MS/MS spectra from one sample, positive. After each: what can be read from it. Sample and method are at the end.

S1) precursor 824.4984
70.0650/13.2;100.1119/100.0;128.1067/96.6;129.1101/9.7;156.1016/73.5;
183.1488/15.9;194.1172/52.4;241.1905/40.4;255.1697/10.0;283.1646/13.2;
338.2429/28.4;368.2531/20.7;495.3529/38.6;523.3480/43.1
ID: Fragments with one fitting formula: 156.1016 C8H14NO2+, 128.1067 C7H14NO+, 100.1119 C6H14N+, 70.0650 C4H8N+. RT = 4.5 min

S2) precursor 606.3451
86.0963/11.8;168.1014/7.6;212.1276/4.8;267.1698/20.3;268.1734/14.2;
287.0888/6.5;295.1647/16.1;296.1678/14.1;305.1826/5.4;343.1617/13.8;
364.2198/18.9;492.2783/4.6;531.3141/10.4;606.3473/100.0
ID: Ion formula probably C28H49N5NaO8+. Estimated probability 0.76. RT = 4.2 min.
Peak assignments: 606.3473 = precursor; 531.3141 = C26H44N4NaO6+ (loss of C2H5NO2); 492.2783 = C22H39N5NaO6+ (loss of C6H10O2); 364.2198 = C17H31N3NaO4+; 305.1826 = C15H26N2NaO3+; 296.1678 = C11H23N5NaO3+; 295.1647 = C15H23N2O4+; 268.1734 = C10H23N5NaO2+; 267.1698 = C14H23N2O3+; 212.1276 = C11H18NO3+; 168.1014 = C9H14NO2+; 86.0963 = C5H12N+

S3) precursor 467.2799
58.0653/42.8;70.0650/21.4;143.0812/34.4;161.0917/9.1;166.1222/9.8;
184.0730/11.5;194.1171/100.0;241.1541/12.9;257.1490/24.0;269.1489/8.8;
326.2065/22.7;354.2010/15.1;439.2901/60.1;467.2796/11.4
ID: Fragments with one fitting formula: 166.1222 C10H16NO+, 161.0917 C6H13N2O3+, 143.0812 C6H11N2O2+, 70.0650 C4H8N+, 58.0653 C3H8N+. RT = 5.7 min

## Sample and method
Species: Alternaria
Mass spectrometer: Q Exactive
Method: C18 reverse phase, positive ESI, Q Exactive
Extract: ethyl acetate
Material: fungal culture extract
Time: 3 weeks
Title: Chemical and Genetic Fungal Diversity
